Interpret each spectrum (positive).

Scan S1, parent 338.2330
219.1746 100 C15H23O+
220.1768 15
85.0292 13 C4H5O2+
338.2339 13 C19H32NO4+ (precursor)
203.1448 12
135.1156 8 C10H15+
144.1001 6
93.0696 6 C7H9+
133.0997 4
159.1165 4
107.0839 4
131.0836 3
177.1255 2
81.0707 2
Assignment: Composition C19H32NO4+; not identified further. A better scan would help confirm this. Confidence 0.96. It comes off at 4.6 min.

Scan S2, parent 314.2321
85.0284 100 C4H5O2+
257.1748 16 C14H25O4+
144.0995 14
169.0651 5
149.0620 3
131.0833 3
141.0716 3
121.1000 3
133.1002 2
117.0697 2
Assignment: Best ion formula, uncertain: C17H32NO4+. Confidence 0.78. It comes off at 4.7 min.

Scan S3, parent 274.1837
137.1324 100 C10H17+
95.0852 94 C7H11+
161.1331 73 C12H17+
81.0701 72 C6H9+
135.1157 42 C10H15+
119.0858 24 C9H11+
93.0696 23 C7H9+
133.1008 22 C10H13+
105.0691 20 C8H9+
123.0795 14 C8H11O+
179.1435 14 C12H19O+
91.0550 12 C7H7+
109.1006 12 C8H13+
107.0853 11 C8H11+
Assignment: Best ion formula, uncertain: C14H28NO2S+. Confidence 0.71. It comes off at 4.7 min.

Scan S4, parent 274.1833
95.0851 100 C7H11+
81.0698 78 C6H9+
137.1321 52 C10H17+
135.1176 37
119.0834 32
133.1004 31 C10H13+
161.1323 27 C12H17+
105.0689 27 C8H9+
93.0692 23 C7H9+
159.1148 19
121.1007 14 C9H13+
185.1324 13
255.2152 13
145.1008 12 C11H13+
Assignment: Best ion formula, uncertain: C14H28NO2S+. Confidence 0.71. It comes off at 4.8 min.

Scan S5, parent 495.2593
319.2273 100 C20H31O3+
273.2213 44 C19H29O+
301.2167 26 C20H29O2+
255.2108 22 C19H27+
320.2312 22
274.2250 9
283.2063 7 C20H27O+
302.2187 7
121.1007 5 C9H13+
165.1277 5 C11H17O+
109.1012 4
147.1175 4
321.2321 3
139.1100 3
Assignment: Best ion formula, uncertain: C26H39O9+. Confidence 0.62. It comes off at 5.0 min.
Candidates for C26H38O9 [M+H]+, with the chance of each: 11% CC12CCC3C(CCC4C(C)(C(=O)OC5OC(C(=O)O)C(O)C(O)C5O)CCCC34C)(CC1=O)C2 (in silico); 89% something else

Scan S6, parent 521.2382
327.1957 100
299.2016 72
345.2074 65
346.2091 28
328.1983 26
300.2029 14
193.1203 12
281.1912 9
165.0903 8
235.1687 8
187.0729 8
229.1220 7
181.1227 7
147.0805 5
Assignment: Composition C27H37O10+; not identified further. Another ion of the same compound would help confirm this. It comes off at 5.7 min.

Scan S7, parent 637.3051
581.2430 100 C29H43O8P2+
393.0864 38 C15H23O8P2+
525.1813 36 C25H35O8P2+
582.2455 31
337.0246 28
637.3057 21 C33H51O8P2+ (precursor)
469.1171 12 C21H27O8P2+
147.1147 7
526.1896 6
394.0958 6
131.0673 5
583.2584 5 C29H45O8P2+
239.0469 4
197.0780 3
Assignment: Best ion formula, uncertain: C33H51O8P2+. Confidence 0.58. It comes off at 8.1 min.
Candidates for C33H50O8P2 [M+H]+, with the chance of each: 47% CC(C)(C)c1ccc(OP2(=O)OCC3(CO2)COP(=O)(Oc2ccc(C(C)(C)C)cc2C(C)(C)C)OC3)c(C(C)(C)C)c1; 53% something else

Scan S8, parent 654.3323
581.2437 100 C29H43O8P2+
637.3083 57
582.2469 37
393.0851 28 C15H23O8P2+
525.1774 26 C25H35O8P2+
638.3046 26
337.0253 17 C18H10O5P+
526.1860 13 C25H36O8P2+•
147.1176 7
469.1151 6 C21H27O8P2+
394.0854 6
583.2440 6
323.1507 5
237.1119 5 C13H17O4+
Assignment: Best ion formula, uncertain: C33H54NO8P2+. The call may need more than this one scan. Confidence 0.68. It comes off at 8.2 min.
Candidates for C33H50O8P2 [M+NH4]+, with the chance of each: 34% CC(C)(C)c1ccc(OP2(=O)OCC3(CO2)COP(=O)(Oc2ccc(C(C)(C)C)cc2C(C)(C)C)OC3)c(C(C)(C)C)c1; 66% something else

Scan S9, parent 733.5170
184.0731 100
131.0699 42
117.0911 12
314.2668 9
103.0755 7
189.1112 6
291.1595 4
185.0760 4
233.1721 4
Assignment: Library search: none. No formula scored well. Low-mass fragments fit 117.0911 C6H13O2+, 103.0755 C5H11O2+. It comes off at 8.7 min.

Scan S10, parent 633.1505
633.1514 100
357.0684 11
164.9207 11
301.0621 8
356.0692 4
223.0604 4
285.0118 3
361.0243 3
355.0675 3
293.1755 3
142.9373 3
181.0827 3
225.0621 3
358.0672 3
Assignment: Likely siloxane background ion. A better scan would help confirm this. Confidence 0.93. It comes off at 8.8 min.

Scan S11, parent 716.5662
264.2686 100 C18H34N+
518.4948 27 C34H64NO2+
252.2701 25
265.2710 24
536.5040 14 C34H66NO3+
282.2791 14 C18H36NO+
519.4979 13
506.4950 13
520.5068 8 C34H66NO2+
698.5617 8
272.2603 8
537.5145 5
253.2701 4
266.2802 4
Assignment: A weak lead: HexCer 34:1;O3, C40H77NO9, [M+H]+. A better scan would help confirm this. Confidence 0.68. It comes off at 9.5 min.

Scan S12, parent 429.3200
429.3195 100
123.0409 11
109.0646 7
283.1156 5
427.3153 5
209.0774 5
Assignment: Best ion formula, uncertain: C24H45O6+. A better scan would help confirm this. It comes off at 10.3 min.

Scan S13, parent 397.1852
121.0636 100 C8H9O+
209.0784 48
395.2005 44
267.1212 43 C14H19O5+
87.0438 36 C4H7O2+
Assignment: Best ion formula, uncertain: C20H29O8+. A better scan would help confirm this. Confidence 0.70. It comes off at 10.8 min.
Candidates for C20H28O8 [M+H]+, with the chance of each: 27% COC(=O)C=CC(=O)OC1OC2OC3(C)CCC4C(C)CCC(C1C)C24OO3; 73% something else

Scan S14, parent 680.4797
495.2659 100 C30H40O4P+
551.3273 87 C34H48O4P+
607.3910 67 C38H56O4P+
663.4516 38 C42H64O4P+
552.3318 33
496.2702 29
608.3948 27
664.4547 18
439.2044 18 C26H32O4P+
609.3931 7
440.2057 6
553.3325 6
497.2727 5
665.4604 5
Assignment: [M+NH4]+ of C42H63O4P, probably Tris(2,4-di-tert-butylphenyl)phosphate, CC(C)(C)c1ccc(OP(=O)(Oc2ccc(C(C)(C)C)cc2C(C)(C)C)Oc2ccc(C(C)(C)C)cc2C(C)(C)C)c(C(C)(C)C)c1. Confidence 0.80. It comes off at 10.9 min.
Candidates for C42H63O4P [M+NH4]+, with the chance of each: 80% Tris(2,4-di-tert-butylphenyl)phosphate, CC(C)(C)c1ccc(OP(=O)(Oc2ccc(C(C)(C)C)cc2C(C)(C)C)Oc2ccc(C(C)(C)C)cc2C(C)(C)C)c(C(C)(C)C)c1; 20% something else

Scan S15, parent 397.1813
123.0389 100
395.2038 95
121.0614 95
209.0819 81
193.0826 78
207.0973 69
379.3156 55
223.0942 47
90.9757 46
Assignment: Best ion formula, uncertain: C18H30NaO8+. A better scan would help confirm this. It comes off at 12.0 min.

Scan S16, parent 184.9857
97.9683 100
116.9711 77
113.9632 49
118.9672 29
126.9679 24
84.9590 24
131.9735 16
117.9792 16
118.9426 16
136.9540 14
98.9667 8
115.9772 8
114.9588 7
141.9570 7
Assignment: Likely inorganic or metal-containing ion. Confidence 0.80. It comes off at 12.2 min.

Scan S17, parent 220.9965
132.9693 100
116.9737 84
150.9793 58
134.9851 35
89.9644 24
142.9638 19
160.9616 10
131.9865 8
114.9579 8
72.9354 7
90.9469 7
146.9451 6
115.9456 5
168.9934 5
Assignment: Likely inorganic or metal-containing ion. Confidence 0.80. It comes off at 12.3 min.

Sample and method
Organism or sample type: Homo sapiens
Acquired on: maXis
Material: urine
Treatment: shipping simulation
Data set: Urine Storage Study 5.16.22
Repository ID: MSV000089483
